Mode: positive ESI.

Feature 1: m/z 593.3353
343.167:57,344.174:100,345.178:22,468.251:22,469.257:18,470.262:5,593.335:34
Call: Likely formula C33H44N4O6 ([M+H]+, ion C33H45N4O6+). Class: Tetrapyrroles and derivatives. Confidence 0.74. Retention time: 4.7 min.
Structure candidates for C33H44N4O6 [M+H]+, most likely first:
0.16 CCC1=C(C)C(Cc2[nH]c(C=C3N=C(CC4NC(=O)C(C)C4CC)C(C)=C3CCC(=O)O)c(CCC(=O)O)c2C)NC1=O (in silico)
0.84 something else
Peaks:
469.257 C28H37O6+
593.335 precursor

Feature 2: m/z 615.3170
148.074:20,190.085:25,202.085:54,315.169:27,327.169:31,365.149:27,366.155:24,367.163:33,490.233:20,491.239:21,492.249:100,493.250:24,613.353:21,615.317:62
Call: [M+Na]+ of C33H44N4O6; best candidate, uncertain: Urobilinogen, CCC1=C(C)C(Cc2[nH]c(Cc3[nH]c(CC4NC(=O)C(C)=C4CC)c(C)c3CCC(=O)O)c(CCC(=O)O)c2C)NC1=O. Class: Tetrapyrroles and derivatives. Confidence 0.52. Retention time: 4.7 min.
Structure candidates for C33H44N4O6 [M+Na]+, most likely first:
0.52 Urobilinogen, CCC1=C(C)C(Cc2[nH]c(Cc3[nH]c(CC4NC(=O)C(C)=C4CC)c(C)c3CCC(=O)O)c(CCC(=O)O)c2C)NC1=O
0.07 CCC1=C(C)C(Cc2[nH]c(Cc3[nH]c(CC4NC(=O)C(CC)=C4C)c(C)c3CCC(=O)O)c(CCC(=O)O)c2C)NC1=O
0.41 something else

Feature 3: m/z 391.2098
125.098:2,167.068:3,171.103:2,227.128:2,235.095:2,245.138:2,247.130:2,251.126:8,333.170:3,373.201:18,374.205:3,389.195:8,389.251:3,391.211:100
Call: Tentative composition C20H32NaO6+. This scan alone may not settle the call. Confidence 0.62. Retention time: 4.7 min.
Peaks:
125.098 C8H13O+
167.068 C7H12NaO3+
171.103 C9H15O3+
247.130 C13H20NaO3+
373.201 C20H30NaO5+ (H2O lost)
391.211 precursor

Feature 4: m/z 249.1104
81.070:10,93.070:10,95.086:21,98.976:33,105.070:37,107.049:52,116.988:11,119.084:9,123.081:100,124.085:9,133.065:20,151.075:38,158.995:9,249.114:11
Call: Likely formula C12H18O4 ([M+Na]+, ion C12H18NaO4+). This ion alone may not settle the call. Confidence 0.81. Retention time: 4.8 min.
Peaks:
81.070 C6H9+
95.086 C7H11+
105.070 C8H9+
107.049 C7H7O+
123.081 C8H11O+
133.065 C9H9O+

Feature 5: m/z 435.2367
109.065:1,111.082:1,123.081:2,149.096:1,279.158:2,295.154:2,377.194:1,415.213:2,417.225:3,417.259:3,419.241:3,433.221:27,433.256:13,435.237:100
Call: Tentative composition C22H36NaO7+. Retention time: 4.8 min.

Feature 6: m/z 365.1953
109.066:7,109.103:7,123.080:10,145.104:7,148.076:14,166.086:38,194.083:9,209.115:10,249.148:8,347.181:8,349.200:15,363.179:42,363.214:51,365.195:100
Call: Tentative composition C20H29O6+. The call may need more than this one scan. Retention time: 4.9 min.

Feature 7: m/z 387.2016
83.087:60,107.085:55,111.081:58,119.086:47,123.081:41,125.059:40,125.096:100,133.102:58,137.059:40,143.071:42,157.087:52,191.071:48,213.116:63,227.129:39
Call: Tentative composition C19H31O8+. This scan alone may not settle the call. Confidence 0.77. Retention time: 4.9 min.
Peaks:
83.087 C6H11+
107.085 C8H11+
111.081 C7H11O+
119.086 C9H11+
123.081 C8H11O+
125.059 C7H9O2+
125.096 C8H13O+
133.102 C10H13+
137.059 C8H9O2+
143.071 C7H11O3+
157.087 C8H13O3+
191.071 C11H11O3+
227.129 C12H19O4+

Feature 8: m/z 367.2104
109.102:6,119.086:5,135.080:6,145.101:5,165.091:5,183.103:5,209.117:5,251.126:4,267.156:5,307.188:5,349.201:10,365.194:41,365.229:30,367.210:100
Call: Tentative composition C18H32NaO6+. This scan alone may not settle the call. Retention time: 5.0 min.

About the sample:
Organism: Homo sapiens
Acquired on: maXis
Study design: Untargeted metabolomics of human fecal and plasma samples, a subset of two larger datasets, matched between the two sample types.
Preparation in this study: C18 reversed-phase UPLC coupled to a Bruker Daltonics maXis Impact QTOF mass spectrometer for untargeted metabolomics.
Method: C18 RP-UPLC, Bruker maXis Impact
Dataset: ONR Fecal match - ONR Plasma match
